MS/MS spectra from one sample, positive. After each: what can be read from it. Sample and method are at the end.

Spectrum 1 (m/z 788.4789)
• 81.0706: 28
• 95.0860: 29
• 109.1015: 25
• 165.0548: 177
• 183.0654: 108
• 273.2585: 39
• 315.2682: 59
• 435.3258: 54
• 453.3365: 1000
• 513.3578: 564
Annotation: Likely formula C40H66O14 ([M+NH4]+, ion C40H70NO14+). RT 503 s.

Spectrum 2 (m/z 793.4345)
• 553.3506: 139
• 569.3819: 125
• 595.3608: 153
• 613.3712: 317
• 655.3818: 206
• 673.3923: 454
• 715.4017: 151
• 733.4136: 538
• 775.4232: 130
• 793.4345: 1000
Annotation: Likely formula C40H66O14 ([M+Na]+, ion C40H66NaO14+). This ion alone may not settle the call. (p = 0.72). RT 502 s.
Peak formulas, by exact mass: 553.3506: C32H50NaO6+; 595.3608: C34H52NaO7+; 613.3712: C34H54NaO8+; 715.4017: C38H60NaO11+ loss of C2H6O3; 733.4136: C38H62NaO12+ loss of C2H4O2; 775.4232: C40H64NaO13+ loss of H2O; 793.4345: C40H66NaO14+ precursor

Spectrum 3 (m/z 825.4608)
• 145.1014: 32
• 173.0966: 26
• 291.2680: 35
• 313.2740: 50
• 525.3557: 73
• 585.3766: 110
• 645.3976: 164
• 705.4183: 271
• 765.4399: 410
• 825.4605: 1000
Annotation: Ion formula probably C41H70NaO15+. (p = 0.83). RT 504 s.
Peak formulas, by exact mass: 145.1014: C11H13+; 173.0966: C12H13O+; 291.2680: C20H35O+; 313.2740: C19H37O3+; 525.3557: C31H50NaO5+; 585.3766: C33H54NaO7+; 645.3976: C35H58NaO9+; 765.4399: C39H66NaO13+ loss of C2H4O2; 825.4605: C41H70NaO15+ precursor

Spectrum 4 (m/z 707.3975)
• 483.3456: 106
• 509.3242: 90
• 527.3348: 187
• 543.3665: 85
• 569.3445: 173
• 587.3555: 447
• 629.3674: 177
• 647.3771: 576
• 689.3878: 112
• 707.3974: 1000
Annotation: Ion formula probably C36H60NaO12+. (p = 0.65). RT 502 s.
Peak formulas, by exact mass: 509.3242: C30H46NaO5+; 527.3348: C30H48NaO6+; 569.3445: C32H50NaO7+; 647.3771: C34H56NaO10+ loss of C2H4O2; 689.3878: C36H58NaO11+ loss of H2O; 707.3974: C36H60NaO12+ precursor

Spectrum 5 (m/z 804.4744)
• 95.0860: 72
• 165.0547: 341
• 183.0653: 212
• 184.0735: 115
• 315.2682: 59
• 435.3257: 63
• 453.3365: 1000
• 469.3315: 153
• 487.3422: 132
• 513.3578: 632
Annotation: Fragments with one fitting formula: 95.0860 C7H11+. Formula: undetermined. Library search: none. RT 500 s.

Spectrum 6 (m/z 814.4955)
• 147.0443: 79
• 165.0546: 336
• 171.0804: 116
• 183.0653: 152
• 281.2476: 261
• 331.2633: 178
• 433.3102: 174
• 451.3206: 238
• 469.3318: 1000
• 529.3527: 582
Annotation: Ion formula probably C42H72NO14+. (p = 0.81). RT 507 s.
Peak formulas, by exact mass: 147.0443: C9H7O2+; 165.0546: C9H9O3+; 171.0804: C12H11O+; 183.0653: C9H11O4+; 281.2476: C18H33O2+; 331.2633: C22H35O2+; 433.3102: C30H41O2+; 469.3318: C30H45O4+; 529.3527: C32H49O6+

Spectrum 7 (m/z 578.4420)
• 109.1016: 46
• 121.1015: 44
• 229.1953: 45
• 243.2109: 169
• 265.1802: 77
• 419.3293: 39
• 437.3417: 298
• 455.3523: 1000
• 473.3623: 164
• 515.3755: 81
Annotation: Ion formula probably C34H60NO6+. Some main peaks are unassigned, so the spectrum may be mixed. RT 506 s.

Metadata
Organism: Betula populifolia
Acquired on: Orbitrap Fusion
Run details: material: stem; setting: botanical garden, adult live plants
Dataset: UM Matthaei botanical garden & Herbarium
Tags: Plant peptides
MassIVE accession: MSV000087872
